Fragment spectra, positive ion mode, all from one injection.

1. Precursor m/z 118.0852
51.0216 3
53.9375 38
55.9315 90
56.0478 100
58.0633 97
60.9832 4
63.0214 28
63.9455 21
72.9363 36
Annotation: The ion is C5H12NO2+. This scan alone may not settle the call. Much of the strong signal is not assigned to this ion. RT = 0.0 min

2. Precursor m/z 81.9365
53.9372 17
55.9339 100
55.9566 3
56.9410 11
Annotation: Likely inorganic or metal-containing ion. Estimated probability 0.80. RT = 0.2 min

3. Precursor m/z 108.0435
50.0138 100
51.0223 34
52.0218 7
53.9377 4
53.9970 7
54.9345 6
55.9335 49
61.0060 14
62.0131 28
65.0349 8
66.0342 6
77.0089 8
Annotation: Ion formula probably C6H6NO+. Estimated probability 0.85. RT = 0.4 min.
Assigned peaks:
51.0223 C4H3+
53.9970 C2NO+
66.0342 C4H4N+

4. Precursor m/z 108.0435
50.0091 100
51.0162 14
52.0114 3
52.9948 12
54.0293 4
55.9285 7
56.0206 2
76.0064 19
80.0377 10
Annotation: The ion is C6H6NO+. This scan alone may not settle the call. Much of the strong signal is not assigned to this ion. RT = 0.4 min

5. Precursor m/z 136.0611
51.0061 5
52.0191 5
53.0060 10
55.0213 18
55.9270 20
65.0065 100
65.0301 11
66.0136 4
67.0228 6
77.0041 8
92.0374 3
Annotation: Ion formula probably C5H6N5+. This scan alone may not settle the call. Much of the strong signal is not assigned to this ion. RT = 0.4 min

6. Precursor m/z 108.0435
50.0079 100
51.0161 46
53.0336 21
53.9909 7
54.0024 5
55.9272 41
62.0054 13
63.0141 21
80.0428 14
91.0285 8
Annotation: Ion formula probably C6H6NO+. This scan alone may not settle the call. Much of the strong signal is not assigned to this ion. RT = 0.4 min

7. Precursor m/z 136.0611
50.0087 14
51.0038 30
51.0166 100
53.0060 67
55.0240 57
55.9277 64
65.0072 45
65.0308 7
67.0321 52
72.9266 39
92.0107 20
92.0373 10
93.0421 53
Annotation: Ion formula probably C5H6N5+. This scan alone may not settle the call. Much of the strong signal is not assigned to this ion. RT = 0.4 min

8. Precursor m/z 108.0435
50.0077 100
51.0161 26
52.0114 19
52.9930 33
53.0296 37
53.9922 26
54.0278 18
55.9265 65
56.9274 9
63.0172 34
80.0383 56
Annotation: The ion is C6H6NO+. This scan alone may not settle the call. Much of the strong signal is not assigned to this ion. RT = 0.4 min

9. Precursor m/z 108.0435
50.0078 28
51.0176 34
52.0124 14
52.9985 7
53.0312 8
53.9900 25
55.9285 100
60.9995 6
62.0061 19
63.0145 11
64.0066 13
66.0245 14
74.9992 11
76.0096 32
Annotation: The ion is C6H6NO+. This scan alone may not settle the call. Much of the strong signal is not assigned to this ion. RT = 0.4 min

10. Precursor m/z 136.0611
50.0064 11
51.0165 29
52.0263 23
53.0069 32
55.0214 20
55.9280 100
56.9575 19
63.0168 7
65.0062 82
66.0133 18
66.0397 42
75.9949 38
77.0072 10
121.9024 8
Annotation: The ion is C5H6N5+. Much of the strong signal is not assigned to this ion. RT = 0.4 min

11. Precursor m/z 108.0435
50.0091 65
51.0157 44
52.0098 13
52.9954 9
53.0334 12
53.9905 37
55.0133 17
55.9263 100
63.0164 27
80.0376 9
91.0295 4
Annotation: Ion formula probably C6H6NO+. This scan alone may not settle the call. Much of the strong signal is not assigned to this ion. RT = 0.4 min

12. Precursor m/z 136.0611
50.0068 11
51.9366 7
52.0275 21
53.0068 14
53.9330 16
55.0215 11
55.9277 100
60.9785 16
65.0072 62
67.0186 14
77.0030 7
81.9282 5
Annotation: The ion is C5H6N5+. Much of the strong signal is not assigned to this ion. RT = 0.4 min

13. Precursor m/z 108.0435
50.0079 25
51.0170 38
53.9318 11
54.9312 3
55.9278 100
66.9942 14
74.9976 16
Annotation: The ion is C6H6NO+. This scan alone may not settle the call. Much of the strong signal is not assigned to this ion. RT = 0.4 min

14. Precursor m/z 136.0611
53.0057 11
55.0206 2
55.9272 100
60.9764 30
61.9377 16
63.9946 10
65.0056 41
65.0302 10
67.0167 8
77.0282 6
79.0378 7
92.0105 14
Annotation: The ion is C5H6N5+. Much of the strong signal is not assigned to this ion. RT = 0.4 min

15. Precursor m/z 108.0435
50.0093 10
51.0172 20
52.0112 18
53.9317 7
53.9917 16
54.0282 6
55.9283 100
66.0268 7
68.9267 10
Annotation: Ion formula probably C6H6NO+. This scan alone may not settle the call. Much of the strong signal is not assigned to this ion. RT = 0.4 min

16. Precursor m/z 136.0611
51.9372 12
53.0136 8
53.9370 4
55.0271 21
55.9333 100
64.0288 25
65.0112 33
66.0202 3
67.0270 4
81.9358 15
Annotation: Ion formula probably C5H6N5+. Much of the strong signal is not assigned to this ion. RT = 0.5 min

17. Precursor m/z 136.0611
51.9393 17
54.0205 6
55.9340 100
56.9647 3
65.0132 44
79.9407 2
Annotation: Ion formula probably C5H6N5+. Much of the strong signal is not assigned to this ion. RT = 0.5 min

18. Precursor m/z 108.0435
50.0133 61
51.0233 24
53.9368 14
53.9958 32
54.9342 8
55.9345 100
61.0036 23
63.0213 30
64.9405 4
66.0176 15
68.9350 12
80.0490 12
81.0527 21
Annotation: The ion is C6H6NO+. This scan alone may not settle the call. Much of the strong signal is not assigned to this ion. RT = 0.5 min

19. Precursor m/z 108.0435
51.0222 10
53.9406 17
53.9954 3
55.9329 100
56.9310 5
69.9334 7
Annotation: The ion is C6H6NO+. This scan alone may not settle the call. Much of the strong signal is not assigned to this ion. RT = 0.5 min

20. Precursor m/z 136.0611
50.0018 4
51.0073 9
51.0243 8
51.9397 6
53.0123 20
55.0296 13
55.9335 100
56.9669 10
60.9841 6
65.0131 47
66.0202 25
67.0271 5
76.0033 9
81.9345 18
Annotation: Ion formula probably C5H6N5+. Much of the strong signal is not assigned to this ion. RT = 0.5 min

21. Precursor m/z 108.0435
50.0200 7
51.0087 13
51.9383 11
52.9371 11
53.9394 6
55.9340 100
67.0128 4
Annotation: Ion formula probably C6H6NO+. This scan alone may not settle the call. Much of the strong signal is not assigned to this ion. RT = 0.5 min

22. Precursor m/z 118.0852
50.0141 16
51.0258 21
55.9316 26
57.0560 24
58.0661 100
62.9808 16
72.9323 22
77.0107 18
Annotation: The ion is C5H12NO2+. This scan alone may not settle the call. Estimated probability 0.98. RT = 0.5 min.
Assigned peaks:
58.0661 C3H8N+

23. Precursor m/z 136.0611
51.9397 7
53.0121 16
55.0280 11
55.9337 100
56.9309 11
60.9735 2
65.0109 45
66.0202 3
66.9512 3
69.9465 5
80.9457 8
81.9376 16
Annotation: Ion formula probably C5H6N5+. Much of the strong signal is not assigned to this ion. RT = 0.5 min

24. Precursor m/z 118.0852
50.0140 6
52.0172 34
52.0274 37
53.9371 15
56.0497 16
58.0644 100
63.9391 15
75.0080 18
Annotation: Ion formula probably C5H12NO2+. Estimated probability 0.79. RT = 0.5 min.
Assigned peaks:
52.0172 C3H2N+
56.0497 C3H6N+
58.0644 C3H8N+

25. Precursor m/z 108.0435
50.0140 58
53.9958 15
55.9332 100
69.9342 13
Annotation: Ion formula probably C6H6NO+. This scan alone may not settle the call. Much of the strong signal is not assigned to this ion. RT = 0.5 min

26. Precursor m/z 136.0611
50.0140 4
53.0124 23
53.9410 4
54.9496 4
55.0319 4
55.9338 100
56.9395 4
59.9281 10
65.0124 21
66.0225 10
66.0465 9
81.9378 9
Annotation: Ion formula probably C5H6N5+. Much of the strong signal is not assigned to this ion. RT = 0.5 min

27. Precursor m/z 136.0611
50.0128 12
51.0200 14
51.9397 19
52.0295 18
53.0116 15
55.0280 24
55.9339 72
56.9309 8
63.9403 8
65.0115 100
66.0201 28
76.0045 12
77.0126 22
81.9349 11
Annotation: The ion is C5H6N5+. This scan alone may not settle the call. Much of the strong signal is not assigned to this ion. RT = 0.5 min

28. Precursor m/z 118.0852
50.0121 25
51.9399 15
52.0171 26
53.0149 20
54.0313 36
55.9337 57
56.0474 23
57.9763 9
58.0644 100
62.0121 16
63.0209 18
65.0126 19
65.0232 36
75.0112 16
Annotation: Ion formula probably C5H12NO2+. Much of the strong signal is not assigned to this ion. RT = 0.5 min

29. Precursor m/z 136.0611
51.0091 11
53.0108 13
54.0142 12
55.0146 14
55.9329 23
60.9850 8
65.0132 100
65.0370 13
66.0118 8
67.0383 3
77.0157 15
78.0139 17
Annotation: The ion is C5H6N5+. This scan alone may not settle the call. Estimated probability 0.97. RT = 0.5 min.
Assigned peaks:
65.0132 C3HN2+

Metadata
Sample origin: Antarctic bacteria
Instrument: Agilent QTOF
Project: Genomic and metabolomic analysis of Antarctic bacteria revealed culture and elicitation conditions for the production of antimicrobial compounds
